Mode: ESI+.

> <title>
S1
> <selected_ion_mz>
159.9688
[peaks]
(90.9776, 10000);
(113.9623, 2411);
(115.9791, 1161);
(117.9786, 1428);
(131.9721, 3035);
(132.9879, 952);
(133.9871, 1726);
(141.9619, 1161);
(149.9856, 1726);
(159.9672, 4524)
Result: Reads as inorganic or metal-containing ion. This scan alone may not settle the call. (p = 0.70). RT = 10.4 min

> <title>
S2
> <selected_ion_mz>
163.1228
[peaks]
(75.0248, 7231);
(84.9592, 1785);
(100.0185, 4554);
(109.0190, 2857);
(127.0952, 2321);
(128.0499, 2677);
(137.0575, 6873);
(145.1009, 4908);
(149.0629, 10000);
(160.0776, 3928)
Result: No formula scored well. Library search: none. RT = 3.9 min

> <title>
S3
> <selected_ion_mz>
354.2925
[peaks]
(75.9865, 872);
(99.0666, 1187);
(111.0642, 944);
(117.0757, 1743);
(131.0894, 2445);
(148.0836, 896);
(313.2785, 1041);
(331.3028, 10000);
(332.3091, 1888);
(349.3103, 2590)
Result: No formula scored well. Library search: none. RT = 6.0 min

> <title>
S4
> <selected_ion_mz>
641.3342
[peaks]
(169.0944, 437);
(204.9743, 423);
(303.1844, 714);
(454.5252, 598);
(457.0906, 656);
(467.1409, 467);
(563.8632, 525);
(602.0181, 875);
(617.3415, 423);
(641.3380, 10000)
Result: Tentative composition C27H54NaO15+. This ion alone may not settle the call. RT = 3.3 min

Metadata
Mass spectrometer: maXis
Study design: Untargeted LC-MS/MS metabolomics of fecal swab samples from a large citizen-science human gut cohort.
Run type: blank
Data set: AmericanGut3K dataset
MassIVE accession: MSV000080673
